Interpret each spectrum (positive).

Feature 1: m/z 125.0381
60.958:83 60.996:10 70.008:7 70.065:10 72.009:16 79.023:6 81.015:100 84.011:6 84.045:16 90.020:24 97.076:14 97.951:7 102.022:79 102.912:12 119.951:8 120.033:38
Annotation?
Formula: undetermined. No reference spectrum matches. tR 1430 s.

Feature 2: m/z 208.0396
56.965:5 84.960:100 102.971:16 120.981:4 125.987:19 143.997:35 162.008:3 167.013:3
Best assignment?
Likely calcium adduct ion: CaC7H10N3O2+. tR 1437 s.

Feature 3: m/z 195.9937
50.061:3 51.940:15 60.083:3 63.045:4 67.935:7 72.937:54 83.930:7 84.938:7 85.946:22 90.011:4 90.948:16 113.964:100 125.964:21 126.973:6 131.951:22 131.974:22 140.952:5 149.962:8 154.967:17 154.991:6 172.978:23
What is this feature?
Likely inorganic or metal-containing ion. tR 1444 s.

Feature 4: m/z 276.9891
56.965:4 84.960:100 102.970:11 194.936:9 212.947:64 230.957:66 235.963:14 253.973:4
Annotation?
Likely inorganic or metal-containing ion. tR 1445 s.

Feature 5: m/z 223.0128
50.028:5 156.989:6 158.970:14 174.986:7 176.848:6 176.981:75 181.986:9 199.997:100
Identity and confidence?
Likely metal adduct ion. tR 1447 s.

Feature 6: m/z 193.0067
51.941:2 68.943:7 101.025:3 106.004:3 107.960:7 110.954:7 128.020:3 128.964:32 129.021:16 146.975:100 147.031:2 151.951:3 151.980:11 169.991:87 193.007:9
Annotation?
Likely inorganic or metal-containing ion. tR 1451 s.

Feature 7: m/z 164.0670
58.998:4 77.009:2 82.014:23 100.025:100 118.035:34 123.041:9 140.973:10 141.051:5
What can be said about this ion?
Likely magnesium adduct ion: MgC6H10N3O+. tR 1453 s.

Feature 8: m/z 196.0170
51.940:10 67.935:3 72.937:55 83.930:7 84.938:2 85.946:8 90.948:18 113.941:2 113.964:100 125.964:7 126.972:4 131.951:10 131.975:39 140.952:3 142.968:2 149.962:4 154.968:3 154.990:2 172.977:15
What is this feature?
Likely inorganic or metal-containing ion. tR 1456 s.

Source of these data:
The study covers: Eurotium cristatum, Cladosporium tenuissimum, Penicillium sp., Penicillium oxalicum
Sample metadata: medium: tea-based medium; method: Q Exactive; treatment: EGCG bioconversion by fungus
Data set: 15 fungal isolates bioconversion EGCG
Tags: flavan-3-ol B-ring fission analogues, Fuzhuan brick tea, dark teas, solid-state fermentation system, fungi, inclusion complexation
Accession: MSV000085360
